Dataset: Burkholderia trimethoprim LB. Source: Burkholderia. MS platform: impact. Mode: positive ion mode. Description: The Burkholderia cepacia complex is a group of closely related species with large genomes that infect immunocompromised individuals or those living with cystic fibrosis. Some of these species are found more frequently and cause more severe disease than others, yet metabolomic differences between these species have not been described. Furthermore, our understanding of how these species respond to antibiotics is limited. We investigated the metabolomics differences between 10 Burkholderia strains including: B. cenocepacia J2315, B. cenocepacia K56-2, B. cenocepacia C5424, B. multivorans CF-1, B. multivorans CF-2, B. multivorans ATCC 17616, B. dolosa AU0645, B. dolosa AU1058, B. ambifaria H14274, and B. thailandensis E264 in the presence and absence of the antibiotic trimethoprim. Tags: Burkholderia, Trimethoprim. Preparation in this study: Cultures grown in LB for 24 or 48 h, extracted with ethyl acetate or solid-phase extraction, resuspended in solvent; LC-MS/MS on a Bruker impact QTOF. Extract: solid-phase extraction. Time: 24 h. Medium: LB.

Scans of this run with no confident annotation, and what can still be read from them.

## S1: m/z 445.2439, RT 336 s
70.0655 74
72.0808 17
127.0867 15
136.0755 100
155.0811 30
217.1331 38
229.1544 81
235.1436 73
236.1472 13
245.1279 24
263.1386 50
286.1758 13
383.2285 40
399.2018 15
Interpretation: Precursor loses C2H6O to 399.2018. By mass alone: 72.0808 C4H10N+, 70.0655 C4H8N+. Tentative formulas, best first: C23H33N4O5+ (97% of fragment height).

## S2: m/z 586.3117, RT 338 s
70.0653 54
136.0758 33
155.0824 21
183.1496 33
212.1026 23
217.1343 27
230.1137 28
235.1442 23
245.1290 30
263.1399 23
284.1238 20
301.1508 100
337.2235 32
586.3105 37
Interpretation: By mass alone: 70.0653 C4H8N+.

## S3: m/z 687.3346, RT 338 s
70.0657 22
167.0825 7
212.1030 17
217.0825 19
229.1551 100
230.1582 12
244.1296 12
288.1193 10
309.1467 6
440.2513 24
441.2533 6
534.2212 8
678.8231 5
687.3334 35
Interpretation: By mass alone: 70.0657 C4H8N+.

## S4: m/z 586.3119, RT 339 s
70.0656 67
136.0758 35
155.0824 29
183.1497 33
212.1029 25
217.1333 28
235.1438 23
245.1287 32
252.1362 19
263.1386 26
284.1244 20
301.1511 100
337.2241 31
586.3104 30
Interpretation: Tentative composition C26H44N5O10+. This spectrum alone may not be enough to confirm it.
Peak formulas, by exact mass: 70.0656 C4H8N+; 136.0758 C8H10NO+; 155.0824 C7H11N2O2+; 212.1029 C9H14N3O3+; 217.1333 C13H17N2O+; 235.1438 C13H19N2O2+; 245.1287 C14H17N2O2+; 263.1386 C14H19N2O3+; 284.1244 C12H18N3O5+; 586.3104 precursor

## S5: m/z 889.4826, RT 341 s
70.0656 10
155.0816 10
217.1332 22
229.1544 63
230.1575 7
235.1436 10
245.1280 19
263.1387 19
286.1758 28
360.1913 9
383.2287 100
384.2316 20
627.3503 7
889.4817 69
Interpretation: [M+H]+ of C46H64N8O10; a weak lead is CCC(C)C(NC(=O)C1CCCN1C(=O)CNC(=O)C1CCCN1C(=O)C(Cc1ccccc1)NC(=O)C1CCCN1C(=O)C(Cc1ccc(O)cc1)NC(=O)C(N)C(C)C)C(=O)O or something close to it. Likely class: Carboxylic acids and derivatives.
Peak formulas, by exact mass: 70.0656 C4H8N+; 155.0816 C7H11N2O2+; 217.1332 C13H17N2O+; 889.4817 precursor
Ranked candidates for C46H64N8O10 [M+H]+: CCC(C)C(NC(=O)C1CCCN1C(=O)CNC(=O)C1CCCN1C(=O)C(Cc1ccccc1)NC(=O)C1CCCN1C(=O)C(Cc1ccc(O)cc1)NC(=O)C(N)C(C)C)C(=O)O (0.38); not listed (0.62)

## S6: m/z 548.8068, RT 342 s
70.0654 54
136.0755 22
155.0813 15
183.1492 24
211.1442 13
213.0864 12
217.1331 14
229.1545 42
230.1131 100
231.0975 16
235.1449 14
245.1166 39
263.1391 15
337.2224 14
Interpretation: By mass alone: 70.0654 C4H8N+.

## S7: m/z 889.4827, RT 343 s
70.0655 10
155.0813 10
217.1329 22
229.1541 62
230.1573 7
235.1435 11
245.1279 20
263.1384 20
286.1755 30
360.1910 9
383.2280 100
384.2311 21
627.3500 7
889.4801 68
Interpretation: [M+H]+ of C46H64N8O10; a weak lead is CCC(C)C(NC(=O)C1CCCN1C(=O)CNC(=O)C1CCCN1C(=O)C(Cc1ccccc1)NC(=O)C1CCCN1C(=O)C(Cc1ccc(O)cc1)NC(=O)C(N)C(C)C)C(=O)O or something close to it. Likely class: Carboxylic acids and derivatives.
Peak formulas, by exact mass: 70.0655 C4H8N+; 155.0813 C7H11N2O2+; 217.1329 C13H17N2O+; 889.4801 precursor
Ranked candidates for C46H64N8O10 [M+H]+: CCC(C)C(NC(=O)C1CCCN1C(=O)CNC(=O)C1CCCN1C(=O)C(Cc1ccccc1)NC(=O)C1CCCN1C(=O)C(Cc1ccc(O)cc1)NC(=O)C(N)C(C)C)C(=O)O (0.38); not listed (0.62)

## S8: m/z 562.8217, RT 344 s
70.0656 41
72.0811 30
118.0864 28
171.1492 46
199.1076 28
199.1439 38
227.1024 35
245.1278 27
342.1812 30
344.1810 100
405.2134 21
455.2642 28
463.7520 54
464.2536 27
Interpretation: By mass alone: 118.0864 C5H12NO2+, 72.0811 C4H10N+, 70.0656 C4H8N+.

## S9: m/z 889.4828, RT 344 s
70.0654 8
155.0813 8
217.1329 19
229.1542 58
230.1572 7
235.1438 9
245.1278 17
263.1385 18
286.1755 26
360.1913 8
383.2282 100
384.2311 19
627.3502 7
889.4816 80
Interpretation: [M+H]+ of C46H64N8O10; a weak lead is CCC(C)C(NC(=O)C1CCCN1C(=O)CNC(=O)C1CCCN1C(=O)C(Cc1ccccc1)NC(=O)C1CCCN1C(=O)C(Cc1ccc(O)cc1)NC(=O)C(N)C(C)C)C(=O)O or something close to it. Likely class: Carboxylic acids and derivatives.
Peak formulas, by exact mass: 70.0654 C4H8N+; 155.0813 C7H11N2O2+; 217.1329 C13H17N2O+; 235.1438 C13H19N2O2+; 889.4816 precursor
Ranked candidates for C46H64N8O10 [M+H]+: CCC(C)C(NC(=O)C1CCCN1C(=O)CNC(=O)C1CCCN1C(=O)C(Cc1ccccc1)NC(=O)C1CCCN1C(=O)C(Cc1ccc(O)cc1)NC(=O)C(N)C(C)C)C(=O)O (0.38); not listed (0.62)

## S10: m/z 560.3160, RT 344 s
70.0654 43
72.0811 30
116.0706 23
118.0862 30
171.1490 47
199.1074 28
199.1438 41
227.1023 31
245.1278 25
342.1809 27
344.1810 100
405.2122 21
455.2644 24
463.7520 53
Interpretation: By mass alone: 118.0862 C5H12NO2+, 116.0706 C5H10NO2+, 72.0811 C4H10N+, 70.0654 C4H8N+.

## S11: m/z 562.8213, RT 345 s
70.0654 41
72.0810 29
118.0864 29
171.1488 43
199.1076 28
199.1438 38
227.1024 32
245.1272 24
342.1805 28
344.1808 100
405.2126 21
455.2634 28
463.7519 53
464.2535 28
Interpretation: By mass alone: 118.0864 C5H12NO2+, 72.0810 C4H10N+, 70.0654 C4H8N+.

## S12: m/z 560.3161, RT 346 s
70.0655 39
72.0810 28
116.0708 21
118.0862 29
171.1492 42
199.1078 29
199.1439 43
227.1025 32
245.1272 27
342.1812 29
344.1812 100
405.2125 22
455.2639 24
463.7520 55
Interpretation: By mass alone: 118.0862 C5H12NO2+, 116.0708 C5H10NO2+, 72.0810 C4H10N+, 70.0655 C4H8N+.

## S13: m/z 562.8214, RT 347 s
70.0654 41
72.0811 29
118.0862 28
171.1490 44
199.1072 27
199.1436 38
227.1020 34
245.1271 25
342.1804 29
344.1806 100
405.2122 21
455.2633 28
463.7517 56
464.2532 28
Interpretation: By mass alone: 118.0862 C5H12NO2+, 72.0811 C4H10N+, 70.0654 C4H8N+.

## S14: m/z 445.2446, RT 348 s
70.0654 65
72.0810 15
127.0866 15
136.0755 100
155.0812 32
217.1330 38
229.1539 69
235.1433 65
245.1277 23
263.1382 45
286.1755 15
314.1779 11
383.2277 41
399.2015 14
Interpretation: Precursor loses C2H6O to 399.2015. By mass alone: 72.0810 C4H10N+, 70.0654 C4H8N+. Tentative formulas, best first: C23H33N4O5+ (97% of fragment height).

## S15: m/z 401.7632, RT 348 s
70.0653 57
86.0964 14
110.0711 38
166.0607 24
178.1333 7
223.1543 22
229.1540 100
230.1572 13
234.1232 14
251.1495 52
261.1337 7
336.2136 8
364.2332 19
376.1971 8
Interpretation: By mass alone: 86.0964 C5H12N+, 70.0653 C4H8N+.

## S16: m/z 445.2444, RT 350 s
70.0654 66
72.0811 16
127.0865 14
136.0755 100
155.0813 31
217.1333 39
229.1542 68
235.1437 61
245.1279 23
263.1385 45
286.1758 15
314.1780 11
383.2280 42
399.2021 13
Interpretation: Precursor loses C2H6O to 399.2021. By mass alone: 72.0811 C4H10N+, 70.0654 C4H8N+. Tentative formulas, best first: C23H33N4O5+ (97% of fragment height).

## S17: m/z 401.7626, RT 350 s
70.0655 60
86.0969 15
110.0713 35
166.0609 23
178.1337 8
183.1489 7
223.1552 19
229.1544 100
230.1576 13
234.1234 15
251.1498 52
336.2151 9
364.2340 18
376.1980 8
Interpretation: By mass alone: 86.0969 C5H12N+, 70.0655 C4H8N+.

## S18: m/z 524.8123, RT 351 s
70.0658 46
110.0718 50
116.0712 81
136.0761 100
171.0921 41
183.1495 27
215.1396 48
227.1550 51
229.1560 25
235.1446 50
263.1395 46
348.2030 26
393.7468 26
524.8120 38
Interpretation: By mass alone: 116.0712 C5H10NO2+, 70.0658 C4H8N+.

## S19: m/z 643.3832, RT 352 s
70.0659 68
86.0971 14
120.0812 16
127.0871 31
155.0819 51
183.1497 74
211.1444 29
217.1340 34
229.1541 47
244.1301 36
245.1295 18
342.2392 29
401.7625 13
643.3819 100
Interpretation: C33H51N6O7+; most likely C33H50N6O7 as [M+H]+. No structure assigned. This scan alone may not settle the call.
Peak formulas, by exact mass: 70.0659 C4H8N+; 86.0971 C5H12N+; 127.0871 C6H11N2O+; 155.0819 C7H11N2O2+; 211.1444 C11H19N2O2+; 217.1340 C13H17N2O+; 244.1301 C10H18N3O4+; 245.1295 C14H17N2O2+; 342.2392 C17H32N3O4+; 643.3819 precursor

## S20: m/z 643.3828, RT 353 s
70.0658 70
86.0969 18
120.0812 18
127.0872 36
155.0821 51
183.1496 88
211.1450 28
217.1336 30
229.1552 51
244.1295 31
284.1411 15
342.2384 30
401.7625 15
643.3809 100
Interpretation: C33H51N6O7+; most likely C33H50N6O7 as [M+H]+. No structure assigned. This scan alone may not settle the call.
Peak formulas, by exact mass: 70.0658 C4H8N+; 86.0969 C5H12N+; 127.0872 C6H11N2O+; 155.0821 C7H11N2O2+; 211.1450 C11H19N2O2+; 217.1336 C13H17N2O+; 244.1295 C10H18N3O4+; 342.2384 C17H32N3O4+; 643.3809 precursor

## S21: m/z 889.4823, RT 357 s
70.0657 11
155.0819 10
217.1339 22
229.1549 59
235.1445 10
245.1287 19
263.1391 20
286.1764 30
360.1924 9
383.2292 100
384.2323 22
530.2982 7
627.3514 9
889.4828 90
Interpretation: [M+H]+ of C46H64N8O10; a weak lead is CCC(C)C(NC(=O)C1CCCN1C(=O)CNC(=O)C1CCCN1C(=O)C(Cc1ccccc1)NC(=O)C1CCCN1C(=O)C(Cc1ccc(O)cc1)NC(=O)C(N)C(C)C)C(=O)O or something close to it. Likely class: Carboxylic acids and derivatives.
Peak formulas, by exact mass: 70.0657 C4H8N+; 155.0819 C7H11N2O2+; 217.1339 C13H17N2O+; 235.1445 C13H19N2O2+; 245.1287 C14H17N2O2+; 263.1391 C14H19N2O3+; 889.4828 precursor
Ranked candidates for C46H64N8O10 [M+H]+: CCC(C)C(NC(=O)C1CCCN1C(=O)CNC(=O)C1CCCN1C(=O)C(Cc1ccccc1)NC(=O)C1CCCN1C(=O)C(Cc1ccc(O)cc1)NC(=O)C(N)C(C)C)C(=O)O (0.38); not listed (0.62)

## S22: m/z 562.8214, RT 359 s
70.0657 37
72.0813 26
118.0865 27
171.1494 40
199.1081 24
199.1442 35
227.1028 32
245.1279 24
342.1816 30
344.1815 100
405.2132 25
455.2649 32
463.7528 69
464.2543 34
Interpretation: By mass alone: 118.0865 C5H12NO2+, 72.0813 C4H10N+, 70.0657 C4H8N+.

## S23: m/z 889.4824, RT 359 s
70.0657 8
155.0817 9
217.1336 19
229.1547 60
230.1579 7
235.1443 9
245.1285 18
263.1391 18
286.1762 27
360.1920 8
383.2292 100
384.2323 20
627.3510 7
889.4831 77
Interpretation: [M+H]+ of C46H64N8O10; a weak lead is CCC(C)C(NC(=O)C1CCCN1C(=O)CNC(=O)C1CCCN1C(=O)C(Cc1ccccc1)NC(=O)C1CCCN1C(=O)C(Cc1ccc(O)cc1)NC(=O)C(N)C(C)C)C(=O)O or something close to it. Likely class: Carboxylic acids and derivatives.
Peak formulas, by exact mass: 70.0657 C4H8N+; 155.0817 C7H11N2O2+; 217.1336 C13H17N2O+; 235.1443 C13H19N2O2+; 245.1285 C14H17N2O2+; 263.1391 C14H19N2O3+; 889.4831 precursor
Ranked candidates for C46H64N8O10 [M+H]+: CCC(C)C(NC(=O)C1CCCN1C(=O)CNC(=O)C1CCCN1C(=O)C(Cc1ccccc1)NC(=O)C1CCCN1C(=O)C(Cc1ccc(O)cc1)NC(=O)C(N)C(C)C)C(=O)O (0.38); not listed (0.62)

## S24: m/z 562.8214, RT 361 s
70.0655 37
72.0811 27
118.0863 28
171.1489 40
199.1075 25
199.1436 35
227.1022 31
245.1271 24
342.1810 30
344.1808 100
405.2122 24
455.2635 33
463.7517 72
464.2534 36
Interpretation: By mass alone: 118.0863 C5H12NO2+, 72.0811 C4H10N+, 70.0655 C4H8N+.

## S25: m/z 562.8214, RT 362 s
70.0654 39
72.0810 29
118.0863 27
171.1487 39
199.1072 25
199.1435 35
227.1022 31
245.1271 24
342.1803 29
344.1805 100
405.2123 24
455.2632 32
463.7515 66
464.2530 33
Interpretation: By mass alone: 118.0863 C5H12NO2+, 72.0810 C4H10N+, 70.0654 C4H8N+.

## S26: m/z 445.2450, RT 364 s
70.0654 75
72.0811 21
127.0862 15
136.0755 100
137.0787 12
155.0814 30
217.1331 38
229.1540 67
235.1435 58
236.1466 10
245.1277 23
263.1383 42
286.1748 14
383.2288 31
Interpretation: By mass alone: 72.0811 C4H10N+, 70.0654 C4H8N+. Tentative formulas, best first: C23H33N4O5+ (97% of fragment height).

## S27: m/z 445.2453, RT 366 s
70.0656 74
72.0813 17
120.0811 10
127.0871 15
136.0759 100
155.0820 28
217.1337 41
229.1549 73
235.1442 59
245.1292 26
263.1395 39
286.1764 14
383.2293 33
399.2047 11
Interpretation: Precursor loses C2H6O to 399.2047. By mass alone: 72.0813 C4H10N+, 70.0656 C4H8N+. Tentative formulas, best first: C23H33N4O5+ (97% of fragment height).

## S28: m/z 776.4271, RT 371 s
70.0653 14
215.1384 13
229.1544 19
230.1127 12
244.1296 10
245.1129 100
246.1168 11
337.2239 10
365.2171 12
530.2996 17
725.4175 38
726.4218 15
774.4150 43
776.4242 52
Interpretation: C39H59N7NaO8+; most likely C39H59N7O8 as [M+Na]+. No structure assigned. Another ion of the same compound would help confirm this.
Peak formulas, by exact mass: 70.0653 C4H8N+; 776.4242 precursor

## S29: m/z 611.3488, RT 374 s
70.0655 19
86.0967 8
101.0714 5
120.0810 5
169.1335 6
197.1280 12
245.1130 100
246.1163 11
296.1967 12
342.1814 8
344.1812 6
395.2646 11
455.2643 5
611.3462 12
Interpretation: By mass alone: 86.0967 C5H12N+, 70.0655 C4H8N+.
